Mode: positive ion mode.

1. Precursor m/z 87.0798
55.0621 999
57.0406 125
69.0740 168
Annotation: Ion formula probably C5H11O+. A better scan would help confirm this. Much of the strong signal is not assigned to this ion. Observed at 808 s.

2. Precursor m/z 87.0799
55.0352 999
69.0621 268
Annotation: Ion formula probably C5H11O+. A better scan would help confirm this. Much of the strong signal is not assigned to this ion. Observed at 810 s.

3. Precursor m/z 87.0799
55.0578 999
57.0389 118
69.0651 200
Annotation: The ion is C5H11O+. A better scan would help confirm this. Much of the strong signal is not assigned to this ion. Observed at 811 s.

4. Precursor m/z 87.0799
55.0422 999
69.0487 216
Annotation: The ion is C5H11O+. A better scan would help confirm this. Much of the strong signal is not assigned to this ion. Observed at 812 s.

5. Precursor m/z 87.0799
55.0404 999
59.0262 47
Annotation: Ion formula probably C5H11O+. A better scan would help confirm this. Much of the strong signal is not assigned to this ion. Observed at 815 s.

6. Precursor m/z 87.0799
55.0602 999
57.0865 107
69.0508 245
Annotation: Ion formula probably C5H11O+. Much of the strong signal is not assigned to this ion. Observed at 817 s.

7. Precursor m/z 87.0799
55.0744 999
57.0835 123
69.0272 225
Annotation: The ion is C5H11O+. A better scan would help confirm this. Much of the strong signal is not assigned to this ion. Observed at 818 s.

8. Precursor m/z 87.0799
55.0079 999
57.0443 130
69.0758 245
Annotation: The ion is C5H11O+. A better scan would help confirm this. Much of the strong signal is not assigned to this ion. Observed at 818 s.

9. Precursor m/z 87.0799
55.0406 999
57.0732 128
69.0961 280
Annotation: Ion formula probably C5H11O+. A better scan would help confirm this. Much of the strong signal is not assigned to this ion. Observed at 819 s.

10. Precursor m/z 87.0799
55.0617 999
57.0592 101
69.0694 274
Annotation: The ion is C5H11O+. A better scan would help confirm this. Much of the strong signal is not assigned to this ion. Observed at 820 s.

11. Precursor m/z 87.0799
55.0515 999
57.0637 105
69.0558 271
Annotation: Ion formula probably C5H11O+. Much of the strong signal is not assigned to this ion. Observed at 821 s.

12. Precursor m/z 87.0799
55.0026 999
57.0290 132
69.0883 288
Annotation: Ion formula probably C5H11O+. Much of the strong signal is not assigned to this ion. Observed at 822 s.

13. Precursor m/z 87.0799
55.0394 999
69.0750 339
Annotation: Ion formula probably C5H11O+. A better scan would help confirm this. Much of the strong signal is not assigned to this ion. Observed at 823 s.

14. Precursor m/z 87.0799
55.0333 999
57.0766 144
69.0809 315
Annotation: Ion formula probably C5H11O+. Much of the strong signal is not assigned to this ion. Observed at 824 s.

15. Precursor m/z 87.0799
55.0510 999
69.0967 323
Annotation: Ion formula probably C5H11O+. A better scan would help confirm this. Much of the strong signal is not assigned to this ion. Observed at 826 s.

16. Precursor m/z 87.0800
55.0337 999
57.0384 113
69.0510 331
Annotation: Ion formula probably C5H11O+. A better scan would help confirm this. Much of the strong signal is not assigned to this ion. Observed at 827 s.

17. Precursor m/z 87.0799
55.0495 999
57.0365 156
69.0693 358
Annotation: The ion is C5H11O+. A better scan would help confirm this. Much of the strong signal is not assigned to this ion. Observed at 828 s.

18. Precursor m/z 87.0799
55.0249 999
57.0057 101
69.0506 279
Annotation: The ion is C5H11O+. A better scan would help confirm this. Much of the strong signal is not assigned to this ion. Observed at 830 s.

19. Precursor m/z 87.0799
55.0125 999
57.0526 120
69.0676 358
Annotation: Ion formula probably C5H11O+. A better scan would help confirm this. Much of the strong signal is not assigned to this ion. Observed at 831 s.

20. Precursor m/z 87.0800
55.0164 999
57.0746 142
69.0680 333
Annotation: Ion formula probably C5H11O+. A better scan would help confirm this. Much of the strong signal is not assigned to this ion. Observed at 833 s.

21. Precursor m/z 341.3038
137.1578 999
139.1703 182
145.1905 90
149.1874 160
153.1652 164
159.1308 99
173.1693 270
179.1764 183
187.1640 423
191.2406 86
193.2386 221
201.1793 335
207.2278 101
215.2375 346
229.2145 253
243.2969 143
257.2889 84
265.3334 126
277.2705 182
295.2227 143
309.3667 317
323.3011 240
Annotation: Ion formula probably C21H41O3+. A better scan would help confirm this. Much of the strong signal is not assigned to this ion. Observed at 834 s.

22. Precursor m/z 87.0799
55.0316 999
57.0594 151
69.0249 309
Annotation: Ion formula probably C5H11O+. A better scan would help confirm this. Much of the strong signal is not assigned to this ion. Observed at 835 s.

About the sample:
Sample origin: Homo sapiens
Mass spectrometer: LTQ Orbitrap Velos (Thermo Scientific)
Material: maternal plasma
Dataset: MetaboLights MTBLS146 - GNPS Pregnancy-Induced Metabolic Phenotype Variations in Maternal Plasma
